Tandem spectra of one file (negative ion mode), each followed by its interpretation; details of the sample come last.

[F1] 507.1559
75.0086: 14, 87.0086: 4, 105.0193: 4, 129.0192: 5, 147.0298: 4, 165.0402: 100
Tentative formulas, best first: C30H23N2O6- (score 0.24, explains 100%); C28H28O7P- (score 0.09, explains 100%). By mass alone: 75.0086 C2H3O3-. Collision energy 27.5.

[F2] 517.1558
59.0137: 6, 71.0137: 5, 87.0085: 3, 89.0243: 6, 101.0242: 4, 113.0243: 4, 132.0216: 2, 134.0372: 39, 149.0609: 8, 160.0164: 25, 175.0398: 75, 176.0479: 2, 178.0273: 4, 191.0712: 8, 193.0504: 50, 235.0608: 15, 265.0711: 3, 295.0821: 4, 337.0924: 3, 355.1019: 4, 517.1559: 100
[M-H]- of C22H30O14; a weak lead is COc1cc(C=CC(=O)OCC2OC(CO)(OC3OC(CO)C(O)C(O)C3O)C(O)C2O)ccc1O or something close to it. Class: Cinnamic acids and derivatives. Estimated probability 0.52. Collision energy 27.5.
Structure candidates for C22H30O14 [M-H]-, most likely first: 0.16 Arillatose B, COc1cc(C=CC(=O)OCC2OC(OC3(CO)OC(CO)C(O)C3O)C(O)C(O)C2O)ccc1O; 0.07 COc1cc(C=CC(=O)OCC2OC(CO)(OC3OC(CO)C(O)C(O)C3O)C(O)C2O)ccc1O; 0.77 not listed
Peak formulas, by exact mass: 517.1559 C22H29O14- precursor; 295.0821 C14H15O7-; 235.0608 C12H11O5-; 193.0504 C10H9O4-; 191.0712 C11H11O3-; 175.0398 C10H7O3-; 149.0609 C9H9O2-; 134.0372 C8H6O2-•; 113.0243 C5H5O3-; 101.0242 C4H5O3-; 89.0243 C3H5O3-; 87.0085 C3H3O3-; 71.0137 C3H3O2-; 59.0137 C2H3O2-

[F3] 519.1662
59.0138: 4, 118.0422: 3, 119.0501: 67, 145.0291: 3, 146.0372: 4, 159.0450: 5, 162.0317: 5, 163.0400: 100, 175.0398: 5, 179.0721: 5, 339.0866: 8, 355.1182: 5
C29H27O9-; most likely C29H28O9 as [M-H]-. No structure assigned. Estimated probability 0.74. Collision energy 27.5.
Peak formulas, by exact mass: 355.1182 C20H19O6- (loss of C9H8O3); 339.0866 C19H15O6- (loss of C10H12O3); 179.0721 C10H11O3-; 175.0398 C10H7O3-; 163.0400 C9H7O3-; 159.0450 C10H7O2-; 119.0501 C8H7O-; 59.0138 C2H3O2-

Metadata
Study organism: Oryza sativa
MS platform: Q Exactive
Data set: Reference metabolome of Oryza sativa, several tissues, redundant spectra removed
